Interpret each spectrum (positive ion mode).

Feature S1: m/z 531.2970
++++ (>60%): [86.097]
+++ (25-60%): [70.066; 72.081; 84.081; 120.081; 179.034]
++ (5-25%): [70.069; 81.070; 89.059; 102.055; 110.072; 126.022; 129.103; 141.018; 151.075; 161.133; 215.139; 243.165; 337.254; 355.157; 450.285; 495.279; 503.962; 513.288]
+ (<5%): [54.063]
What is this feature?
Precursor loses H2O to 513.288. Small ions: 86.097 C5H12N+, 72.081 C4H10N+, 70.066 C4H8N+. Ranked ion formulas (unconfirmed): C31H39N4O4+ (87% of fragment height). Observed at 4.0 min.

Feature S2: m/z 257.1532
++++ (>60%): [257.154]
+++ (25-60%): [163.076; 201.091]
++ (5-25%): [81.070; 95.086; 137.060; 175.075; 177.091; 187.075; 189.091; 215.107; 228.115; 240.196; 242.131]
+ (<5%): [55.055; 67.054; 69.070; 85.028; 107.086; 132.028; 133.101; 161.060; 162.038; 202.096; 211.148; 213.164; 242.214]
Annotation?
Precursor loses C3H6 to 215.107, C4H8 to 201.091, C5H8 to 189.091. Fragment formulas: 201.091 C13H13O2+, 163.076 C10H11O2+. Tentative composition C17H21O2+. Observed at 4.1 min.

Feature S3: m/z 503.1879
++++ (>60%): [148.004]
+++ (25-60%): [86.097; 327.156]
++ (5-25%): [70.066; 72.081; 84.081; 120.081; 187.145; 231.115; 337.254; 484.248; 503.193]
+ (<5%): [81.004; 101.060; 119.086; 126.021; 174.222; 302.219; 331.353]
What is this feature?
Precursor loses C6H8O6 to 327.156. Small ions: 120.081 C8H10N+, 86.097 C5H12N+, 70.066 C4H8N+. Observed at 4.1 min.

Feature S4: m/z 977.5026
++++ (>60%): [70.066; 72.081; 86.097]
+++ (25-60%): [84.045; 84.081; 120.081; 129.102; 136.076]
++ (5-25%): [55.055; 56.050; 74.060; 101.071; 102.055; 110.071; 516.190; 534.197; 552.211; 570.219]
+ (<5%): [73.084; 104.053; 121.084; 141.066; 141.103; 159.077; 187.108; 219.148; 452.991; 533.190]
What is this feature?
Small ions: 86.097 C5H12N+, 72.081 C4H10N+, 70.066 C4H8N+. Observed at 4.6 min.

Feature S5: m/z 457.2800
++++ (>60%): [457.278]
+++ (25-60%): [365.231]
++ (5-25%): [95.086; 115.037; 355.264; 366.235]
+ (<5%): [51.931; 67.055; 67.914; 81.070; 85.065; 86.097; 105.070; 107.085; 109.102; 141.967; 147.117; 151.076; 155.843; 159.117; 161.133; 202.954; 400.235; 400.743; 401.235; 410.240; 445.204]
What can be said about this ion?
Small ions: 159.117 C12H15+, 95.086 C7H11+. Observed at 4.7 min.

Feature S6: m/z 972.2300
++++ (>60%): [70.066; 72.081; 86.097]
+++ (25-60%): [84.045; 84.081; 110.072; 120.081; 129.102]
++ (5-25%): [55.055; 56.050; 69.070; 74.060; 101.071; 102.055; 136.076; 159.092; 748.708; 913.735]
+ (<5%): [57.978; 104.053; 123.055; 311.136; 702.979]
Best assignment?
Small ions: 86.097 C5H12N+, 72.081 C4H10N+, 70.066 C4H8N+. Observed at 4.9 min.

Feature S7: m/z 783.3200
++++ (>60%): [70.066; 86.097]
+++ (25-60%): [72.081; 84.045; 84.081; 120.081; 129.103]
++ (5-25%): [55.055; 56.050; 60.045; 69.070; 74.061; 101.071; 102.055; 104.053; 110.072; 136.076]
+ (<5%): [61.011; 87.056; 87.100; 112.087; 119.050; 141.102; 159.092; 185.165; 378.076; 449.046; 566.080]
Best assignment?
Small ions: 86.097 C5H12N+, 72.081 C4H10N+, 70.066 C4H8N+. Observed at 5.1 min.

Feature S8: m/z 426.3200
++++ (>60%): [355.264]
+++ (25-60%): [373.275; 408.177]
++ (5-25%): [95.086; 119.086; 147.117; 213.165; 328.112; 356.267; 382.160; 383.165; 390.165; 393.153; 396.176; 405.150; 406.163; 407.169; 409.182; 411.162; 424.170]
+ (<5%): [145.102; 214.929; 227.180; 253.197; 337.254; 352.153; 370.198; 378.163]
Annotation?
Tentatively Muricholic acid, CC(CCC(=O)O)C1CCC2C3C(O)C(O)C4CC(O)CCC4(C)C3CCC12C (C24H40O5, [M+NH4]+). Likely class: Steroids and steroid derivatives. A better scan would help confirm this. Observed at 5.3 min.
Structure candidates for C24H40O5 [M+NH4]+, most likely first: Muricholic acid, CC(CCC(=O)O)C1CCC2C3C(O)C(O)C4CC(O)CCC4(C)C3CCC12C (0.66) | CC(CCC(=O)O)C1CCC2C3C(O)CC4CC(O)CCC4(C)C3C(O)CC12C (0.04) | other (0.30)

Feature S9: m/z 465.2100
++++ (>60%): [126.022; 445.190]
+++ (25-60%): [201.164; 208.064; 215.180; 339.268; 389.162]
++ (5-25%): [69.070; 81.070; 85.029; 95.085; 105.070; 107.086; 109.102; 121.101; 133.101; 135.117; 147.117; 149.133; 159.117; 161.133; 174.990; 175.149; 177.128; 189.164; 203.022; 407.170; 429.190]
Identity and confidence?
Precursor loses 2 H2O to 429.190. Small ions: 161.133 C12H17+, 109.102 C8H13+, 107.086 C8H11+. Observed at 5.4 min.

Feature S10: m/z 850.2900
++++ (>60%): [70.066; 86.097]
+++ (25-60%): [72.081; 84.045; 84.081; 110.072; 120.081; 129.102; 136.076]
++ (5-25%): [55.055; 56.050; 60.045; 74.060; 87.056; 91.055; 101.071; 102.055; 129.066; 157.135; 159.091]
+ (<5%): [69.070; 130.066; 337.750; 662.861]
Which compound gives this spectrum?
Small ions: 86.097 C5H12N+, 72.081 C4H10N+, 70.066 C4H8N+. Observed at 5.4 min.

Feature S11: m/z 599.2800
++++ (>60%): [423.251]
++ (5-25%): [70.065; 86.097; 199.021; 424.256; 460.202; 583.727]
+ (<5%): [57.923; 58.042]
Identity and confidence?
Small ions: 86.097 C5H12N+, 70.065 C4H8N+. Observed at 5.6 min.

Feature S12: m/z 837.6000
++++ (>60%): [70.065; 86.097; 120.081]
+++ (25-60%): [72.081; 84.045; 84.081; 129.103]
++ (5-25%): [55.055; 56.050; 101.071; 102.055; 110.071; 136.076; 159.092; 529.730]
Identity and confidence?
Small ions: 120.081 C8H10N+, 86.097 C5H12N+, 70.065 C4H8N+. Observed at 5.9 min.

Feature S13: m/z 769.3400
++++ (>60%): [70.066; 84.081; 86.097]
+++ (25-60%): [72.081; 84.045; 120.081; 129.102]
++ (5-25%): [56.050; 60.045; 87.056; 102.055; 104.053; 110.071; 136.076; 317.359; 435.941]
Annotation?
Small ions: 86.097 C5H12N+, 84.081 C5H10N+, 70.066 C4H8N+. Observed at 11.9 min.

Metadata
Organism or sample type: Mus musculus
Acquired on: Q Exactive
This injection: method: reverse phase C18, positive ESI, Q Exactive; extract: methanol-water (1:1); material: ileum
Project: ABX 3D Mouse Plates 1-16
